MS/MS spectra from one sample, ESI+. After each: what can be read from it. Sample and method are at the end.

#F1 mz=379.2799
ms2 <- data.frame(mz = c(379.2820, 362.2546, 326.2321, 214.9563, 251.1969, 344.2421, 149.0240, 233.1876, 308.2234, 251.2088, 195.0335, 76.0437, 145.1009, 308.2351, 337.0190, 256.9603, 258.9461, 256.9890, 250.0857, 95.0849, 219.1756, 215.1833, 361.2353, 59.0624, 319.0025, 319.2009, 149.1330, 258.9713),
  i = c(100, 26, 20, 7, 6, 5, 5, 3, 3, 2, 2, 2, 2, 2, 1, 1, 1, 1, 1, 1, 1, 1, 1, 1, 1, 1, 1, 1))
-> Ion C18H39N2O6+, likely [M+NH4]+ of C18H35NO6; structure open. RT 3.1 min.
Ranked candidates for C18H35NO6 [M+NH4]+: O=C(O)CNC(=O)CCCCCCCC(O)C(O)CCCCCCO (in silico) (0.17); none of these (0.83)
Assigned peaks: 95.0849 C7H11+; 145.1009 C11H13+; 149.0240 C8H5O3+; 219.1756 C15H23O+; 233.1876 C11H25N2O3+; 251.1969 C11H27N2O4+; 308.2234 C18H30NO3+ (H9NO3 lost); 326.2321 C18H32NO4+ (2 H2O + NH3 lost); 344.2421 C18H34NO5+ (H2O + NH3 lost); 362.2546 C18H36NO6+ (NH3 lost); 379.2820 precursor

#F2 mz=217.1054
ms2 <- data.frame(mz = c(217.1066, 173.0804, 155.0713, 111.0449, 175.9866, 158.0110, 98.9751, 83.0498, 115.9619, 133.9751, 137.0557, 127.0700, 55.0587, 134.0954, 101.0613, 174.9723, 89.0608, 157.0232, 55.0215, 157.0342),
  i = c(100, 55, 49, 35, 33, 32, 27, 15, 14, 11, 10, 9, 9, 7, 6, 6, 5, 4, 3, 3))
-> [M+H]+ of C10H16O5; probably Lactone G (AA-DEG), O=C1CCCCC(=O)OCCOCCO1 or a near isomer. RT 3.1 min.

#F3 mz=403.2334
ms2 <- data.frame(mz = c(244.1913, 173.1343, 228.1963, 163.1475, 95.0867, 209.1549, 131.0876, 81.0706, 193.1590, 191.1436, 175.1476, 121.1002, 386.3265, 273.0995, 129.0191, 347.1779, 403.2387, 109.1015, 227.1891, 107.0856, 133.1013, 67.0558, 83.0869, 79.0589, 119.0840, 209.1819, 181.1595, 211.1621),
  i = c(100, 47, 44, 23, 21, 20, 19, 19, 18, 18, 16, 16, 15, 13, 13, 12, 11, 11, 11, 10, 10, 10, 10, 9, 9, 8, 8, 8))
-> Fragments with one fitting formula: 133.1013 C10H13+, 109.1015 C8H13+, 107.0856 C8H11+, 95.0867 C7H11+, 83.0869 C6H11+, 81.0706 C6H9+. RT 3.1 min.

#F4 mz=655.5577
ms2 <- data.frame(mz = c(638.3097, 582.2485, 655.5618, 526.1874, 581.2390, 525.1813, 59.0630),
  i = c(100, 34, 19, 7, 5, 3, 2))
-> Best ion formula, uncertain: C38H75N2O6+. Another ion of the same compound would help confirm this. Some main peaks are unassigned, so the spectrum may be mixed. RT 3.0 min.

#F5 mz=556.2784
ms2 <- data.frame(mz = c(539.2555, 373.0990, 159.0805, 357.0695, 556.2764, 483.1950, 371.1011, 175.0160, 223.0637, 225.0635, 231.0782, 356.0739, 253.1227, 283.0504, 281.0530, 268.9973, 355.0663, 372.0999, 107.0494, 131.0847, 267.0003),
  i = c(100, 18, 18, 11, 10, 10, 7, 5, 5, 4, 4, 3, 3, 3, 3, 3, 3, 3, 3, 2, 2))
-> Neutral losses: NH3 to 539.2555. RT 3.0 min.

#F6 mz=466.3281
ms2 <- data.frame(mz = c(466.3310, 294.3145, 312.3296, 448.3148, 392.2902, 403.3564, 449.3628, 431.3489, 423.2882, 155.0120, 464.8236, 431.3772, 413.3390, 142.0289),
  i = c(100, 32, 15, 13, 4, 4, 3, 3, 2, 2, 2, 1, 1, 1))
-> Best ion formula, uncertain: C23H49NO6P+. A better scan would help confirm this. RT 2.9 min.

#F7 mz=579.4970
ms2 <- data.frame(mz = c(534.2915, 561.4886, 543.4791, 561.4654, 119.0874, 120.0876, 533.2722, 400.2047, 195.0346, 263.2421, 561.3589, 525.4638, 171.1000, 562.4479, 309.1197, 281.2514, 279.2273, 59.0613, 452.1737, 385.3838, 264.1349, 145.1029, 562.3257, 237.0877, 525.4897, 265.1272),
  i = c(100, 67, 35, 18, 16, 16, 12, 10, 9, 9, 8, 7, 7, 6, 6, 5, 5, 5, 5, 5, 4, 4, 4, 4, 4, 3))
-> Best ion formula, uncertain: C36H67O5+. RT 3.1 min.

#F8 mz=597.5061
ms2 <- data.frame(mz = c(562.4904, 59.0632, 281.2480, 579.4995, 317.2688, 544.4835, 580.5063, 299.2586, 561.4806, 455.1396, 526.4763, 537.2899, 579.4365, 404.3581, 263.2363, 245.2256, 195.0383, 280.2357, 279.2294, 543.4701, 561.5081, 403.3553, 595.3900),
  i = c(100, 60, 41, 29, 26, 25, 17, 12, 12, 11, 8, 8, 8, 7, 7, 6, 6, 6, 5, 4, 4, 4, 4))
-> Best ion formula, uncertain: C36H69O6+. RT 2.9 min.

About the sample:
Organism: Homo sapiens
Clinical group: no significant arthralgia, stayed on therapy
Method: positive mode
Time: 3 months
Material: serum
Treatment: aromatase inhibitor therapy
Title: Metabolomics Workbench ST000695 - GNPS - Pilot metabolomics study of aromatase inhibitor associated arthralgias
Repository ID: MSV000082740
